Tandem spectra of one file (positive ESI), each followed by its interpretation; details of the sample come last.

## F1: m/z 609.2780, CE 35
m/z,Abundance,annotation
195.129,170,
236.165,86,C14H22NO2+
365.226,124,
366.283,43,C25H36NO+
368.229,117,
395.262,66,
397.223,999,C21H33O7+
398.223,230,
436.101,143,C23H18NO8+
448.262,924,C32H34NO+
449.234,198,C28H33O5+
577.227,245,
578.384,77,
592.284,35,
Annotation: Likely Reserpine, COC(=O)C1C2CC3c4[nH]c5cc(OC)ccc5c4CCN3CC2CC(OC(=O)c2cc(OC)c(OC)c(OC)c2)C1OC or a close isomer (C33H40N2O9, [M+H]+). This scan alone may not settle the call. tR 2738 s.
Ranked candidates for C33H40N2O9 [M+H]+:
0.40 Reserpine, COC(=O)C1C2CC3c4[nH]c5cc(OC)ccc5c4CCN3CC2CC(OC(=O)c2cc(OC)c(OC)c(OC)c2)C1OC
0.13 Methoserpidine, COC(=O)C1C2CC3c4[nH]c5ccc(OC)cc5c4CCN3CC2CC(OC(=O)c2cc(OC)c(OC)c(OC)c2)C1OC
0.03 COC(=O)C1=C(OC)C(OC(=O)c2cc(OC)c(OC)c(OC)c2)CC2CN3CCC4c5ccc(OC)cc5NC4C3CC12
0.03 COc1ccc2c3c([nH]c2c1)C1CC2C(CC(OC(=O)c4cc(OC)c(OC)c(OC)c4)C(OC)C2OC(C)=O)CN1CC3
0.41 not listed

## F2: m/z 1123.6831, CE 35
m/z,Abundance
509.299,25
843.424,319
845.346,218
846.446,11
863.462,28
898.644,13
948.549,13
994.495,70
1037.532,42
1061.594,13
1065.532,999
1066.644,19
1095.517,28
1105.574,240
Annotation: Ion formula probably C60H92N8NaO11+. This scan alone may not settle the call. Some main peaks are unassigned, so the spectrum may be mixed. tR 2738 s.

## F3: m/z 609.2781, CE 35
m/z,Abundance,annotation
195.046,169,C13H7O2+
224.169,32,
236.131,87,
365.194,132,
366.257,55,
368.129,123,
395.258,78,
397.196,999,
398.276,234,
436.162,130,C21H26NO9+
448.155,979,
449.196,208,C27H29O6+
577.298,233,
578.376,81,
Annotation: Tentatively Reserpine, COC(=O)C1C2CC3c4[nH]c5cc(OC)ccc5c4CCN3CC2CC(OC(=O)c2cc(OC)c(OC)c(OC)c2)C1OC or a related isomer (C33H40N2O9, [M+H]+). This scan alone may not settle the call. tR 2740 s.
Ranked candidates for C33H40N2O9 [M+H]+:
0.30 Reserpine, COC(=O)C1C2CC3c4[nH]c5cc(OC)ccc5c4CCN3CC2CC(OC(=O)c2cc(OC)c(OC)c(OC)c2)C1OC
0.08 Methoserpidine, COC(=O)C1C2CC3c4[nH]c5ccc(OC)cc5c4CCN3CC2CC(OC(=O)c2cc(OC)c(OC)c(OC)c2)C1OC
0.62 not listed

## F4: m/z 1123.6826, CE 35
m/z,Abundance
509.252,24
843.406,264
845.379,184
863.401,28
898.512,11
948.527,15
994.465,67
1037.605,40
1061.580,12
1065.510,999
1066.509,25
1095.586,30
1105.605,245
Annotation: Ion formula probably C60H92N8NaO11+. This scan alone may not settle the call. Some main peaks are unassigned, so the spectrum may be mixed. tR 2740 s.

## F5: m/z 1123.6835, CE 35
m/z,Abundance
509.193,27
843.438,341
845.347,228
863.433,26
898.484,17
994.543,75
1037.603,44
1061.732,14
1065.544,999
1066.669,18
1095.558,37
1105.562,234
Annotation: Ion formula probably C60H92N8NaO11+. This scan alone may not settle the call. Some main peaks are unassigned, so the spectrum may be mixed. tR 2742 s.

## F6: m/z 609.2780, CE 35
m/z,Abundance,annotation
174.180,33,
195.072,164,
236.108,85,C16H14NO+
365.206,134,C19H29N2O5+
366.270,44,
368.185,81,C22H26NO4+
395.237,85,
397.261,999,
398.263,204,
436.157,121,C21H26NO9+
448.225,895,C31H30NO2+
449.198,221,C27H29O6+
577.316,208,
578.265,78,
Annotation: Likely Reserpine, COC(=O)C1C2CC3c4[nH]c5cc(OC)ccc5c4CCN3CC2CC(OC(=O)c2cc(OC)c(OC)c(OC)c2)C1OC or a close isomer (C33H40N2O9, [M+H]+). This scan alone may not settle the call. tR 2743 s.
Ranked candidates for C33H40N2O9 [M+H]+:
0.40 Reserpine, COC(=O)C1C2CC3c4[nH]c5cc(OC)ccc5c4CCN3CC2CC(OC(=O)c2cc(OC)c(OC)c(OC)c2)C1OC
0.13 Methoserpidine, COC(=O)C1C2CC3c4[nH]c5ccc(OC)cc5c4CCN3CC2CC(OC(=O)c2cc(OC)c(OC)c(OC)c2)C1OC
0.47 not listed

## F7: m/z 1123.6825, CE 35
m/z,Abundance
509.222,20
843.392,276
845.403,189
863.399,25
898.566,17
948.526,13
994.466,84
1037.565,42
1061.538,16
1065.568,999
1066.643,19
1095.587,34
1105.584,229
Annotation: Ion formula probably C60H92N8NaO11+. This scan alone may not settle the call. Some main peaks are unassigned, so the spectrum may be mixed. tR 2743 s.

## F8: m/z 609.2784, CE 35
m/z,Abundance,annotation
195.054,178,C12H7N2O+
236.126,78,
365.232,128,C21H33O5+
366.318,48,
368.137,112,
395.246,72,
397.213,999,
398.282,208,C29H36N+
436.118,133,
448.231,970,
449.238,221,
577.234,200,
578.254,80,
592.279,39,
Annotation: [M+H]+ of C33H40N2O9; best candidate, uncertain: Reserpine, COC(=O)C1C2CC3c4[nH]c5cc(OC)ccc5c4CCN3CC2CC(OC(=O)c2cc(OC)c(OC)c(OC)c2)C1OC. tR 2744 s.
Ranked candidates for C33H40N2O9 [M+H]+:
0.62 Reserpine, COC(=O)C1C2CC3c4[nH]c5cc(OC)ccc5c4CCN3CC2CC(OC(=O)c2cc(OC)c(OC)c(OC)c2)C1OC
0.18 Methoserpidine, COC(=O)C1C2CC3c4[nH]c5ccc(OC)cc5c4CCN3CC2CC(OC(=O)c2cc(OC)c(OC)c(OC)c2)C1OC
0.20 not listed

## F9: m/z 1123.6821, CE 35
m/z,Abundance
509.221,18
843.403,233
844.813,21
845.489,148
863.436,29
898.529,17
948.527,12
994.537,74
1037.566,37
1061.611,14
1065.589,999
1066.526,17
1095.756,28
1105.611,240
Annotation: Ion formula probably C60H92N8NaO11+. This scan alone may not settle the call. Some main peaks are unassigned, so the spectrum may be mixed. tR 2745 s.

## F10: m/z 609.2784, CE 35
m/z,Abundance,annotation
195.043,148,C13H7O2+
236.200,80,C15H26NO+
365.226,151,
366.222,44,C27H28N+
368.148,108,C21H22NO5+
395.252,49,
397.166,999,C23H25O6+
398.233,200,C24H32NO4+
436.111,112,
448.236,887,
449.172,206,
577.229,220,
578.403,77,
591.492,30,
Annotation: [M+H]+ of C33H40N2O9; best candidate, uncertain: Reserpine, COC(=O)C1C2CC3c4[nH]c5cc(OC)ccc5c4CCN3CC2CC(OC(=O)c2cc(OC)c(OC)c(OC)c2)C1OC. This scan alone may not settle the call. tR 2746 s.
Ranked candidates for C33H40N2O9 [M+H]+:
0.56 Reserpine, COC(=O)C1C2CC3c4[nH]c5cc(OC)ccc5c4CCN3CC2CC(OC(=O)c2cc(OC)c(OC)c(OC)c2)C1OC
0.10 Methoserpidine, COC(=O)C1C2CC3c4[nH]c5ccc(OC)cc5c4CCN3CC2CC(OC(=O)c2cc(OC)c(OC)c(OC)c2)C1OC
0.34 not listed

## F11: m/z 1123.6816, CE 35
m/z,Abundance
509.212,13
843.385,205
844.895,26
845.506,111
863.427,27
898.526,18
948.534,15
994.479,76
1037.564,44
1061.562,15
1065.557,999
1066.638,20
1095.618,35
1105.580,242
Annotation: Ion formula probably C60H92N8NaO11+. This scan alone may not settle the call. Some main peaks are unassigned, so the spectrum may be mixed. tR 2746 s.

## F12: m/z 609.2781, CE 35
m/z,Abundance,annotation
195.068,181,
236.177,75,
365.247,133,
366.295,42,
368.155,110,
395.293,67,
397.176,999,
398.272,248,
436.148,111,
448.239,977,
449.284,195,C28H37N2O3+
577.264,230,
578.333,76,
592.245,32,
Annotation: [M+H]+ of C33H40N2O9; best candidate, uncertain: Reserpine, COC(=O)C1C2CC3c4[nH]c5cc(OC)ccc5c4CCN3CC2CC(OC(=O)c2cc(OC)c(OC)c(OC)c2)C1OC. This scan alone may not settle the call. tR 2747 s.
Ranked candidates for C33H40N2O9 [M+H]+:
0.56 Reserpine, COC(=O)C1C2CC3c4[nH]c5cc(OC)ccc5c4CCN3CC2CC(OC(=O)c2cc(OC)c(OC)c(OC)c2)C1OC
0.04 Methoserpidine, COC(=O)C1C2CC3c4[nH]c5ccc(OC)cc5c4CCN3CC2CC(OC(=O)c2cc(OC)c(OC)c(OC)c2)C1OC
0.40 not listed

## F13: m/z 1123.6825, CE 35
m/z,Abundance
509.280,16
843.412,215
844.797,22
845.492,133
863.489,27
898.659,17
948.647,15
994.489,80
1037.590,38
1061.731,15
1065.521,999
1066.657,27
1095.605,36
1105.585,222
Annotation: Ion formula probably C60H92N8NaO11+. This scan alone may not settle the call. Some main peaks are unassigned, so the spectrum may be mixed. tR 2748 s.

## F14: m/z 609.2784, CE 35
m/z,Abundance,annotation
195.081,164,C14H11O+
236.062,73,
365.169,139,C18H25N2O6+
366.312,36,
368.204,104,
395.212,75,C27H27N2O+
397.248,999,C24H33N2O3+
398.278,199,
436.125,122,
448.181,854,
449.188,207,C22H29N2O8+
577.260,198,C32H37N2O8+ (CH4O lost)
578.260,75,
592.298,31,
Annotation: [M+H]+ of C33H40N2O9; best candidate, uncertain: Reserpine, COC(=O)C1C2CC3c4[nH]c5cc(OC)ccc5c4CCN3CC2CC(OC(=O)c2cc(OC)c(OC)c(OC)c2)C1OC. This scan alone may not settle the call. tR 2749 s.
Ranked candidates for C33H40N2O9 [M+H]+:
0.61 Reserpine, COC(=O)C1C2CC3c4[nH]c5cc(OC)ccc5c4CCN3CC2CC(OC(=O)c2cc(OC)c(OC)c(OC)c2)C1OC
0.12 Methoserpidine, COC(=O)C1C2CC3c4[nH]c5ccc(OC)cc5c4CCN3CC2CC(OC(=O)c2cc(OC)c(OC)c(OC)c2)C1OC
0.27 not listed

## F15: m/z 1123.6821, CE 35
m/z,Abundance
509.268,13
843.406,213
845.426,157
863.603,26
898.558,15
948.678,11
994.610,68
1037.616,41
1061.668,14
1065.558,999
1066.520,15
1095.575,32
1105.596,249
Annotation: Ion formula probably C60H92N8NaO11+. This scan alone may not settle the call. Some main peaks are unassigned, so the spectrum may be mixed. tR 2749 s.

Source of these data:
Organism listed for the study: Cucurbita maxima
Instrument: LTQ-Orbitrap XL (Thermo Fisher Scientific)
Sample: organism: Cucurbita maxima; treatment: boiled; tissue: fruit; isolate: KDRI2022_SE67_CM0001
Project: LC-MS analysis of boiled squash
Repository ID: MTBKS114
